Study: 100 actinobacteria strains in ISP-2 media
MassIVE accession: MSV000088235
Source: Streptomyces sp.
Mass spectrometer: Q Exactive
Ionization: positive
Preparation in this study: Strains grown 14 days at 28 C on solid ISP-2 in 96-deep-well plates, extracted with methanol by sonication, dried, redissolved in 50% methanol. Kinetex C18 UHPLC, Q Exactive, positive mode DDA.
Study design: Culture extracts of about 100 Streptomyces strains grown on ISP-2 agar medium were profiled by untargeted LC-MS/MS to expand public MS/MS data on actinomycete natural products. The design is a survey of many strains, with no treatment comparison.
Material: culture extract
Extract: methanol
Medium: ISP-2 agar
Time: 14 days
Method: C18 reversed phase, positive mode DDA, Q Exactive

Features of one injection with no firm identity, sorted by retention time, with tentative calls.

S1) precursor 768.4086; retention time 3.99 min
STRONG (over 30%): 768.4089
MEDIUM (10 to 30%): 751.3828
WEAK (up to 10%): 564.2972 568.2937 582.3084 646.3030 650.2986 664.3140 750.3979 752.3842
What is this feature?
Neutral losses: NH3 to 751.3828, H2O to 750.3979.

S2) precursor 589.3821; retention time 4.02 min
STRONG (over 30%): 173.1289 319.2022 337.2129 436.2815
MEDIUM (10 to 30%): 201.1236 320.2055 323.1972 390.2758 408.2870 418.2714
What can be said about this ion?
By mass alone: 173.1289 C8H17N2O2+. Candidate ion formulas, none certain: C28H53N4O9+, score 0.17.

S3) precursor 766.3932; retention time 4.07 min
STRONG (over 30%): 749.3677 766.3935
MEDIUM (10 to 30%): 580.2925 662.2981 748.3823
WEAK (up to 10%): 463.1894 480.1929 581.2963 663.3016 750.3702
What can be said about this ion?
Neutral losses: NH3 to 749.3677, H2O to 748.3823.

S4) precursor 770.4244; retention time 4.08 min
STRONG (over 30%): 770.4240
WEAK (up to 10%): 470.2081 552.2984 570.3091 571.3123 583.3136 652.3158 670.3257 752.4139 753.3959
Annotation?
Neutral losses: NH3 to 753.3959, H2O to 752.4139.

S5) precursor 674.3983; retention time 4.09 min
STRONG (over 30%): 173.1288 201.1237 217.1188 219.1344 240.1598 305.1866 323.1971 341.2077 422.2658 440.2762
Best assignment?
C31H56N5O11+; most likely C31H55N5O11 as [M+H]+. No structure assigned.
Assigned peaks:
- 440.2762 C22H38N3O6+
- 422.2658 C22H36N3O5+
- 341.2077 C17H29N2O5+
- 323.1971 C17H27N2O4+
- 305.1866 C17H25N2O3+
- 240.1598 C13H22NO3+
- 219.1344 C9H19N2O4+
- 217.1188 C9H17N2O4+
- 201.1237 C9H17N2O3+
- 173.1288 C8H17N2O2+

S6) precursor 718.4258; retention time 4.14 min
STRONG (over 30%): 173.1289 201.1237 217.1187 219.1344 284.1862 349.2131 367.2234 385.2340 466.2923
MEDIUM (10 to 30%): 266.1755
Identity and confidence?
By mass alone: 173.1289 C8H17N2O2+.

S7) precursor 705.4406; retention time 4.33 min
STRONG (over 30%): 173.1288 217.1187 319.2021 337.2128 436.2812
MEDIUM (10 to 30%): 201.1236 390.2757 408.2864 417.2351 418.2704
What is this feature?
By mass alone: 173.1288 C8H17N2O2+. Candidate ion formulas, none certain: C32H61N6O11+, score 0.16.

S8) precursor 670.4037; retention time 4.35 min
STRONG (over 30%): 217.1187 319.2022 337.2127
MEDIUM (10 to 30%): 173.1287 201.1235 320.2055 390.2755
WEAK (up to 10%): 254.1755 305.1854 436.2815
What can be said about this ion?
Ion formula probably C32H56N5O10+. This scan alone may not settle the call.
Assigned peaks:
- 436.2815 C23H38N3O5+
- 390.2755 C22H36N3O3+
- 337.2127 C18H29N2O4+
- 319.2022 C18H27N2O3+
- 254.1755 C14H24NO3+
- 217.1187 C9H17N2O4+
- 201.1235 C9H17N2O3+
- 173.1287 C8H17N2O2+

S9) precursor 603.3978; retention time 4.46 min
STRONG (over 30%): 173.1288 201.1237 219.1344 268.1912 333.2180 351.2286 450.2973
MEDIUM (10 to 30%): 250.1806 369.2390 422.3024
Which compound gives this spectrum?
By mass alone: 173.1288 C8H17N2O2+.

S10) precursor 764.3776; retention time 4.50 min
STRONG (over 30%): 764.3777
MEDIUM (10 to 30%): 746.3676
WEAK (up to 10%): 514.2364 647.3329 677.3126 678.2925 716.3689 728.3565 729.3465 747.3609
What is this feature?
Neutral losses: H2O to 746.3676, 2 H2O to 728.3565.

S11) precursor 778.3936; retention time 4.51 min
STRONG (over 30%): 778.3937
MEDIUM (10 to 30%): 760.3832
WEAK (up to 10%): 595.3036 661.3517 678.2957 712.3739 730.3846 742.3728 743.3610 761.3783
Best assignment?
Neutral losses: H2O to 760.3832, 2 H2O to 742.3728.

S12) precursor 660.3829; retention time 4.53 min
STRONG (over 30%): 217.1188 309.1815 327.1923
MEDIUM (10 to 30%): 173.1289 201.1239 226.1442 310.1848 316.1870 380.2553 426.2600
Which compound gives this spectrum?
C30H54N5O11+; most likely C30H53N5O11 as [M+H]+. No structure assigned.
Assigned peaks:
- 426.2600 C21H36N3O6+
- 380.2553 C20H34N3O4+
- 327.1923 C16H27N2O5+
- 316.1870 C14H26N3O5+
- 309.1815 C16H25N2O4+
- 226.1442 C12H20NO3+
- 217.1188 C9H17N2O4+
- 201.1239 C9H17N2O3+
- 173.1289 C8H17N2O2+

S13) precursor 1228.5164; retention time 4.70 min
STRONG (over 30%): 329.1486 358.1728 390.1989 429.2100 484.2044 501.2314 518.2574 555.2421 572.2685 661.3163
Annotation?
Unknown.

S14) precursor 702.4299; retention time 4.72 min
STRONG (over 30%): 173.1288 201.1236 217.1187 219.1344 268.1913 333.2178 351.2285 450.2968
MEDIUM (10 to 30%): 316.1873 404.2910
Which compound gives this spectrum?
By mass alone: 173.1288 C8H17N2O2+. Candidate ion formulas, none certain: C33H60N5O11+, score 0.13.

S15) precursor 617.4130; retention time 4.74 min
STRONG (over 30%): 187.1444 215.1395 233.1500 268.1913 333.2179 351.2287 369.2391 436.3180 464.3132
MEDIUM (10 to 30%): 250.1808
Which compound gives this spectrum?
Not annotated.

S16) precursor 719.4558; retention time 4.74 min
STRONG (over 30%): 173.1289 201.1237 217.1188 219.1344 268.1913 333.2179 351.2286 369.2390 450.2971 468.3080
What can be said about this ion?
By mass alone: 173.1289 C8H17N2O2+.

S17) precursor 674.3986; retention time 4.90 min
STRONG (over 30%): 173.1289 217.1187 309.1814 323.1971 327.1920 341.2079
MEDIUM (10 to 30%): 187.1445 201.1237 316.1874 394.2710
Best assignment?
Ion formula probably C31H56N5O11+.
Assigned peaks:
- 394.2710 C21H36N3O4+
- 341.2079 C17H29N2O5+
- 327.1920 C16H27N2O5+
- 323.1971 C17H27N2O4+
- 316.1874 C14H26N3O5+
- 309.1814 C16H25N2O4+
- 217.1187 C9H17N2O4+
- 201.1237 C9H17N2O3+
- 187.1445 C9H19N2O2+
- 173.1289 C8H17N2O2+

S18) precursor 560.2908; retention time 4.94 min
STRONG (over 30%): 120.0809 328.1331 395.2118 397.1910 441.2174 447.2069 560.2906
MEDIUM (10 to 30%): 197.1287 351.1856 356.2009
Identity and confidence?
By mass alone: 120.0809 C8H10N+.

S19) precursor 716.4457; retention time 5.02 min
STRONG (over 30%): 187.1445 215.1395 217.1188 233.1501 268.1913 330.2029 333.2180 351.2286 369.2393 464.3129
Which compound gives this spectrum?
No annotation.

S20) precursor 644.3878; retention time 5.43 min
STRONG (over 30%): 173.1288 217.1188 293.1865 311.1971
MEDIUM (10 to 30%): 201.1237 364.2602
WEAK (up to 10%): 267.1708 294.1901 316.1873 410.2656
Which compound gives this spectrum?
C30H54N5O10+; most likely C30H53N5O10 as [M+H]+. No structure assigned.
Assigned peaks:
- 410.2656 C21H36N3O5+
- 364.2602 C20H34N3O3+
- 316.1873 C14H26N3O5+
- 311.1971 C16H27N2O4+
- 293.1865 C16H25N2O3+
- 267.1708 C14H23N2O3+
- 217.1188 C9H17N2O4+
- 201.1237 C9H17N2O3+
- 173.1288 C8H17N2O2+

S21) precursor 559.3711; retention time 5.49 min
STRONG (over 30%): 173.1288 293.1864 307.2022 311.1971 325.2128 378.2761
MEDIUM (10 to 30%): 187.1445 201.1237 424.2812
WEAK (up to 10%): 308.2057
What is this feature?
Ion formula probably C27H51N4O8+. This scan alone may not settle the call.
Assigned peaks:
- 424.2812 C22H38N3O5+
- 378.2761 C21H36N3O3+
- 325.2128 C17H29N2O4+
- 311.1971 C16H27N2O4+
- 307.2022 C17H27N2O3+
- 293.1864 C16H25N2O3+
- 201.1237 C9H17N2O3+
- 187.1445 C9H19N2O2+
- 173.1288 C8H17N2O2+

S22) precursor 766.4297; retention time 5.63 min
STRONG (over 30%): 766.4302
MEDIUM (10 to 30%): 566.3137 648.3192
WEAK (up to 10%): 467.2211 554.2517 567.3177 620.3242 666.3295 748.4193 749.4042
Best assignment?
Neutral losses: NH3 to 749.4042, H2O to 748.4193.

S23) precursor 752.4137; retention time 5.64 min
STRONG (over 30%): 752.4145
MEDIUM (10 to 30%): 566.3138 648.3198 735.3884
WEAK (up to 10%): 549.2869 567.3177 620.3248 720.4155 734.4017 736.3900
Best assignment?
Neutral losses: NH3 to 735.3884, H2O to 734.4017. Candidate ion formulas, none certain: C44H59NNaO8+, score 0.26.

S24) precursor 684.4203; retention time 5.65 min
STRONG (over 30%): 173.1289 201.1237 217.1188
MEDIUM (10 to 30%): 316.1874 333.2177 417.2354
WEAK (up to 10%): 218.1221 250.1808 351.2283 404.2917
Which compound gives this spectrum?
C33H58N5O10+; most likely C33H57N5O10 as [M+H]+. No structure assigned.
Assigned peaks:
- 417.2354 C18H33N4O7+
- 404.2917 C23H38N3O3+
- 351.2283 C19H31N2O4+
- 333.2177 C19H29N2O3+
- 316.1874 C14H26N3O5+
- 250.1808 C15H24NO2+
- 217.1188 C9H17N2O4+
- 201.1237 C9H17N2O3+
- 173.1289 C8H17N2O2+

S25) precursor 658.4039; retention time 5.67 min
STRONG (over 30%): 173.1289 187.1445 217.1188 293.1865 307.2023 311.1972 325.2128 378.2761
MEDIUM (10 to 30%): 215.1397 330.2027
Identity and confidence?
By mass alone: 173.1289 C8H17N2O2+. Candidate ion formulas, none certain: C31H56N5O10+, score 0.16.

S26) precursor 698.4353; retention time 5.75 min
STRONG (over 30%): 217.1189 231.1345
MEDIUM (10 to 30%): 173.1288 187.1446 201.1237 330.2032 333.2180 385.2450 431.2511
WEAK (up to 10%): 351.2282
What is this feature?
Ion formula probably C34H60N5O10+. This ion alone may not settle the call.
Assigned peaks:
- 431.2511 C19H35N4O7+
- 351.2282 C19H31N2O4+
- 333.2180 C19H29N2O3+
- 330.2032 C15H28N3O5+
- 231.1345 C10H19N2O4+
- 217.1189 C9H17N2O4+
- 201.1237 C9H17N2O3+
- 187.1446 C9H19N2O2+
- 173.1288 C8H17N2O2+

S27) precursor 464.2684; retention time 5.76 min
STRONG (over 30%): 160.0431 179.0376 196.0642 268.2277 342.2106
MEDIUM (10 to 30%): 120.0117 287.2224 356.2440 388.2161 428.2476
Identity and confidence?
Neutral losses: 2 H2O to 428.2476. Candidate ion formulas, none certain: C22H42NO7S+, score 0.32.

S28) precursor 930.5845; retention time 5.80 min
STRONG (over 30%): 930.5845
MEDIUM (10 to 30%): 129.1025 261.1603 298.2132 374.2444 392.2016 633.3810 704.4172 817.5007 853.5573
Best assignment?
By mass alone: 129.1025 C6H13N2O+.

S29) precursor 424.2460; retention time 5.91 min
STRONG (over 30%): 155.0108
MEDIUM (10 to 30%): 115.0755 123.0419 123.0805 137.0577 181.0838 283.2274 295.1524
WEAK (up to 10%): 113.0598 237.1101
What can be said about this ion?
A weak lead: LPE 14:0;O, C19H40NO8P, [M+H-H2O]+. This ion alone may not settle the call.
Assigned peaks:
- 283.2274 C17H31O3+
- 155.0108 C3H8O5P+
- 123.0805 C8H11O+
- 115.0755 C6H11O2+
- 113.0598 C6H9O2+

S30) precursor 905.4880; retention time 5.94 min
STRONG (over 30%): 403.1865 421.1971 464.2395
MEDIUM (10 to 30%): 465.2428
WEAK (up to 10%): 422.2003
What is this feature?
Ion formula probably C46H74NaO16+.
Assigned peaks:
- 421.1971 C33H25+

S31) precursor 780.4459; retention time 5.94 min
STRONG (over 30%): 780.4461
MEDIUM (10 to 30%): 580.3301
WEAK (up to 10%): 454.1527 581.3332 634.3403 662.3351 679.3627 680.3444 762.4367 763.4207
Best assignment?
Neutral losses: NH3 to 763.4207, H2O to 762.4367.

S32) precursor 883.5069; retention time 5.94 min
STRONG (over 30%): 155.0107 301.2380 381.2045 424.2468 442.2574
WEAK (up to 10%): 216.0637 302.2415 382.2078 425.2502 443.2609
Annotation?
Ion formula probably C46H75O16+. This ion alone may not settle the call.
Assigned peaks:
- 442.2574 C23H38O8+•
- 424.2468 C23H36O7+•
- 301.2380 C17H33O4+

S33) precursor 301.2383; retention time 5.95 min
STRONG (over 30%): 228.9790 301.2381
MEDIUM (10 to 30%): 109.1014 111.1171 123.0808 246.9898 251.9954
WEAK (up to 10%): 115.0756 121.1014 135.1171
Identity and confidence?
By mass alone: 115.0756 C6H11O2+, 111.1171 C8H15+, 109.1014 C8H13+.

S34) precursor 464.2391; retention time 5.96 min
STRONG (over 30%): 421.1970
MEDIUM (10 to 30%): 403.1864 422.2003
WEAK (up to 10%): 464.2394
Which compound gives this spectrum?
A weak lead: LPE 14:0;O, C19H40NO8P, [M+Na]+. This ion alone may not settle the call.
Assigned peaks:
- 464.2394 precursor
- 421.1970 C17H35NaO8P+
- 403.1864 C17H33NaO7P+
